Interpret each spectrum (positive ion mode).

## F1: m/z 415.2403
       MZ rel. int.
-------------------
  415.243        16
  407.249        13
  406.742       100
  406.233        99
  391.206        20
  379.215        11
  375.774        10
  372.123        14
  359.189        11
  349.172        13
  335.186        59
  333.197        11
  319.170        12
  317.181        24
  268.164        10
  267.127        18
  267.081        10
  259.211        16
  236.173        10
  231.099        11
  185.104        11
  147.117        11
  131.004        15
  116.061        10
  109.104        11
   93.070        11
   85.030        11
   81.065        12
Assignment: Fragments with one fitting formula: 147.117 C11H15+, 85.030 C4H5O2+. Formula: undetermined. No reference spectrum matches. Elutes at 10.5 min.

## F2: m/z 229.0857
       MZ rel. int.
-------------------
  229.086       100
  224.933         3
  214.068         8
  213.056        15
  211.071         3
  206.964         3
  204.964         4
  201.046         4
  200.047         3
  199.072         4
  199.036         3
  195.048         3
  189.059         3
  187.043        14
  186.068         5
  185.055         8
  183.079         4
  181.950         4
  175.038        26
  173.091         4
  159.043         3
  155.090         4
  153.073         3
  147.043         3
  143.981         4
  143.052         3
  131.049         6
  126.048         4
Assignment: Composition C14H13O3+; not identified further. This scan alone may not settle the call. Elutes at 10.5 min.

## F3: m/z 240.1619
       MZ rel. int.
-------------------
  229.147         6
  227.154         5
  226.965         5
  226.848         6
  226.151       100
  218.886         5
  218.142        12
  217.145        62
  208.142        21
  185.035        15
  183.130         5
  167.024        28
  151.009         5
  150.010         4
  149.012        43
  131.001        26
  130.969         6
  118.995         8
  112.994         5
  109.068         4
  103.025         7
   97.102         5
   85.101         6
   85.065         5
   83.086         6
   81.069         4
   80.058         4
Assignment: Fragments with one fitting formula: 83.086 C6H11+. Formula: undetermined. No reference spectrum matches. Elutes at 10.4 min.

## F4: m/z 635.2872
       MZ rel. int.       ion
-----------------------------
  635.285       100 C37H39N4O6+ (precursor)
  632.377         5
  617.470         5
  607.303         6
  591.282         8
  576.258        16
  575.273        25
  561.273         5
  549.242         8
  548.243         5 C35H34NO5+ (C2H5N3O lost)
  547.240         5
  533.248         6 C34H33N2O4+ (C3H6N2O2 lost)
  532.255         6
  519.748         6
  511.266         5
  507.292         7 C35H39O3+ (C2N4O3 lost)
  489.949         7
  474.207         5 C32H28NO3+ (C5H11N3O3 lost)
  469.811         5
  460.232         5
  446.206         9 C26H28N3O4+ (C11H11NO2 lost)
  432.153         5 C24H22N3O5+
  418.171         6
  252.121         5
  241.111         5
  221.113         5 C8H17N2O5+
  174.201         5
   83.061         5 C4H7N2+
Assignment: Ion C37H39N4O6+, likely [M+H]+ of C37H38N4O6; structure open. Class: Tetrapyrroles and derivatives. This scan alone may not settle the call. (p = 0.87). Elutes at 10.5 min.

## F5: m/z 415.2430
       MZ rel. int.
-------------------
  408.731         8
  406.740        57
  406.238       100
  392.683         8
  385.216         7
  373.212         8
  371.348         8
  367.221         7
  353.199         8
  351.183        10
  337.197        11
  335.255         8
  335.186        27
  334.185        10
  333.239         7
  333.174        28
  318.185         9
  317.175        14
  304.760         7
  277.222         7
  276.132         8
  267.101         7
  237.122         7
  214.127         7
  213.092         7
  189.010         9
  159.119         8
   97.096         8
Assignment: Mass differences fit C6H6 to 337.197. Formula: undetermined. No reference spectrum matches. Elutes at 10.5 min.

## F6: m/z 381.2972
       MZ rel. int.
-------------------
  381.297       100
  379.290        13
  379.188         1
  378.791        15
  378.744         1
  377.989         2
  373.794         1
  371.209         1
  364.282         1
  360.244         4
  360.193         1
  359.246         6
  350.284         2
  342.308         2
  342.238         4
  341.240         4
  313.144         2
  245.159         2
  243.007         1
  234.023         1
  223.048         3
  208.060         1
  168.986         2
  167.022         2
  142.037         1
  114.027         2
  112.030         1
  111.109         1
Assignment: Composition C21H42NaO4+; not identified further. This ion alone may not settle the call. Elutes at 10.4 min.

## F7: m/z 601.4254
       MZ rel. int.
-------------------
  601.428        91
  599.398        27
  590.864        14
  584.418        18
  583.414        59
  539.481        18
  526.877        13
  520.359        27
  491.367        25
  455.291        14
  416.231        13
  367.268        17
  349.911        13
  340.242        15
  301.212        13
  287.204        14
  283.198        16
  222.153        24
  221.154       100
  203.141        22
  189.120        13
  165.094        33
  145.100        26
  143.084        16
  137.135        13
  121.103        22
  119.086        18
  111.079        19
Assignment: Best ion formula, uncertain: C40H57O4+. Elutes at 10.5 min.

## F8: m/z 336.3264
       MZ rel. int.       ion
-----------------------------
  336.327       100 C22H42NO+ (precursor)
  320.304        10
  319.298        94 C22H39O+ (NH3 lost)
  303.883         5
  302.291         5
  301.291         5 C22H37+ (H2O + NH3 lost)
  299.371         6
  270.881         5
  266.246         7 C17H32NO+ (C5H10 lost)
  254.261         5
  235.245         7
  221.228        10 C16H29+ (C6H13NO lost)
  212.196        13
  205.195         6 C15H25+ (C7H17NO lost)
  200.099         6
  198.178         5
  191.181         6 C14H23+ (C8H19NO lost)
  184.170         8 C11H22NO+ (C11H20 lost)
  170.155         6 C10H20NO+ (C12H22 lost)
  142.128         6
  128.107         9 C7H14NO+
  128.075         5
  123.117         7  C9H15+
  108.081         5 C7H10N+
  107.082         7
   83.085         8  C6H11+
   81.068         9
   79.051         5
Assignment: Best ion formula, uncertain: C22H42NO+. (p = 0.63). Elutes at 10.7 min.

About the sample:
Organism: Citrus sinensis
Mass spectrometer: maXis 4G
Preparation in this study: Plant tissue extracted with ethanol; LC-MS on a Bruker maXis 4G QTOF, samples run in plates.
Sample: genotype: rootstock: 897 (Cleo x Flying Dragon Trifoliate); strain: Ruby Red; material: Leaf; health: Sick; hlb disease rating: 4.5
Study: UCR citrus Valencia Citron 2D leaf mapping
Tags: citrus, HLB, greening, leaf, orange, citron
